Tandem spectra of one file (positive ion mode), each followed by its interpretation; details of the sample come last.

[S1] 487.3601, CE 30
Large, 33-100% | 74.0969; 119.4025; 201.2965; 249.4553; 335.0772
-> Composition C25H52NaO7+; not identified further. Another ion of the same compound would help confirm this. Much of the strong signal is not assigned to this ion. tR 1493 s.

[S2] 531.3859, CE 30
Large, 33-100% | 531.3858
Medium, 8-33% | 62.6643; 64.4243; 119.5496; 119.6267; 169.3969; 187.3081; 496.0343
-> Composition C27H56NaO8+; not identified further. Another ion of the same compound would help confirm this. Much of the strong signal is not assigned to this ion. tR 1493 s.

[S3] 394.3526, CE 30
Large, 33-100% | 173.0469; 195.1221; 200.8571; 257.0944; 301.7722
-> Ion formula probably C21H48NO5+. A better scan would help confirm this. Much of the strong signal is not assigned to this ion. The spectrum may be mixed. tR 1493 s.

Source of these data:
Species: Caenorhabditis elegans
MS platform: Thermo Orbitrap ID-X Tribrid
Study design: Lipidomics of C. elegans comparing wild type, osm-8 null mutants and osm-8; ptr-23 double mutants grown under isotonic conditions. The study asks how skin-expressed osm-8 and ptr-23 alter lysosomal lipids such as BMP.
Genotype: wild type
Medium: NGM plates with OP50, 51 mM NaCl
Method: positive mode lipidomics, C18
Material: whole worms (day 1 adults)
Time: day 1 adult
Title: Soma to neuron communication links stress adaptation to stress avoidance behavior
